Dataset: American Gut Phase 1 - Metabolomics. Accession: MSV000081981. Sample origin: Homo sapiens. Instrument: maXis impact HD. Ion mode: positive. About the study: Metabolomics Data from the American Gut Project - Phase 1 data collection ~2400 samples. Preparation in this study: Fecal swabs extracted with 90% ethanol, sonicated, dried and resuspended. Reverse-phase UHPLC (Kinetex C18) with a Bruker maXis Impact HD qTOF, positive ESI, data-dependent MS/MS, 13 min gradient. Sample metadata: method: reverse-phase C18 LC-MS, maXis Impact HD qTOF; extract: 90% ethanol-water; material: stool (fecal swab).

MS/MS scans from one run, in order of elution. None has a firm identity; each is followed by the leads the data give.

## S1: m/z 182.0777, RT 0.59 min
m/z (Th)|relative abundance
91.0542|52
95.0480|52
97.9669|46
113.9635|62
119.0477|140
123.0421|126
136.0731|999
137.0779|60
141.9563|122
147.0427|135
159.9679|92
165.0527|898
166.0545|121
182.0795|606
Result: Reads as inorganic or metal-containing ion. A better scan would help confirm this. Confidence 0.68.

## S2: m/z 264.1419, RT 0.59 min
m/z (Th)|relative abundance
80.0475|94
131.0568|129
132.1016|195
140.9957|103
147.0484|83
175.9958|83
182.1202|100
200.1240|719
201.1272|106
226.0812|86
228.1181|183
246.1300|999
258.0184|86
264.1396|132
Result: Neutral losses: H2O to 246.1300. No formula scored well. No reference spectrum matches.

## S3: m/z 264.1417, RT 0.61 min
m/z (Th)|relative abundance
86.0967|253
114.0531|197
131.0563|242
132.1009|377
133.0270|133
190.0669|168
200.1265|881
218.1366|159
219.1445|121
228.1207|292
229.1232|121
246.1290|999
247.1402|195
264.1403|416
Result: Neutral losses: 2 H2O to 228.1207, CH2O2 to 218.1366, CH2O2 + H2O to 200.1265. Small ions: 86.0967 C5H12N+. Often a marker: 86.0967 (leucine or isoleucine immonium); isomers are possible. No formula scored well. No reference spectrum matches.

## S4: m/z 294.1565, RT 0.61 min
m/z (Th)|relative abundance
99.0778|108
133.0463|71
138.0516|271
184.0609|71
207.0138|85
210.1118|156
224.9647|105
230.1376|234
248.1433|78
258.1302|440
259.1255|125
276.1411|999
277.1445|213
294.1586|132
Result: Best ion formula, uncertain: C12H24NO7+. A better scan would help confirm this. Some main peaks are unassigned, so the spectrum may be mixed.

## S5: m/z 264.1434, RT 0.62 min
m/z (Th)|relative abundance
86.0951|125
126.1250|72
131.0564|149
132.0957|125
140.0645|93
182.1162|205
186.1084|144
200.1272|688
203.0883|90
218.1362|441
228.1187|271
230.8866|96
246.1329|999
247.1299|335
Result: C11H22NO6+; most likely C11H21NO6 as [M+H]+. No structure assigned. Likely class: Carboxylic acids and derivatives. A better scan would help confirm this. Confidence 0.92.
Peak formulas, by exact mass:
  182.1162 = C10H16NO2+ (loss of CH6O4)
  200.1272 = C10H18NO3+ (loss of CH2O2 + H2O)
  246.1329 = C11H20NO5+ (loss of H2O)
Candidates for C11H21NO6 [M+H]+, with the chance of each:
  CC(C)CC(NCC(=O)C(O)C(O)CO)C(=O)O 17%
  CC(C)CC(NCC1(O)OCC(O)C1O)C(=O)O (in silico) 5%
  something else 78%

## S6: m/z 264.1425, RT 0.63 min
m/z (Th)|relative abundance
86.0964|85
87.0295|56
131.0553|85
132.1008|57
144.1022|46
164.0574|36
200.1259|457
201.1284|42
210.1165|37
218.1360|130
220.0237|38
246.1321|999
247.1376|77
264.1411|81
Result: C11H22NO6+; most likely C11H21NO6 as [M+H]+. No structure assigned. A better scan would help confirm this. Confidence 0.89.
Peak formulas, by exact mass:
  86.0964 = C5H12N+ (loss of C6H10O6)
  132.1008 = C6H14NO2+ (loss of C5H8O4)
  144.1022 = C7H14NO2+ (loss of C4H8O4)
  246.1321 = C11H20NO5+ (loss of H2O)
  264.1411 = C11H22NO6+ (precursor)
Candidates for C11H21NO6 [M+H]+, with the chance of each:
  CC(C)CC(NCC(=O)C(O)C(O)CO)C(=O)O 16%
  CC(C)CC(NCC1(O)OCC(O)C1O)C(=O)O (in silico) 4%
  something else 80%

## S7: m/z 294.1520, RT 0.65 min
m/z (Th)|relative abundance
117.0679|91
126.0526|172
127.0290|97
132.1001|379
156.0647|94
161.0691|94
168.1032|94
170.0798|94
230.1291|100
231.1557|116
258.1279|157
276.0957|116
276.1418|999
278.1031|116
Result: Neutral losses: H2O to 276.1418, C6H10O5 to 132.1001. No formula scored well. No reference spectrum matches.

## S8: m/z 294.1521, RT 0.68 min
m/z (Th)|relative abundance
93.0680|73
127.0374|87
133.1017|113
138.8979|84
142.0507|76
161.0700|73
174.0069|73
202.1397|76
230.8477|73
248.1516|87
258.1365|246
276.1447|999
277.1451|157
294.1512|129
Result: Small ions: 133.1017 C10H13+. No formula scored well. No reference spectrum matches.
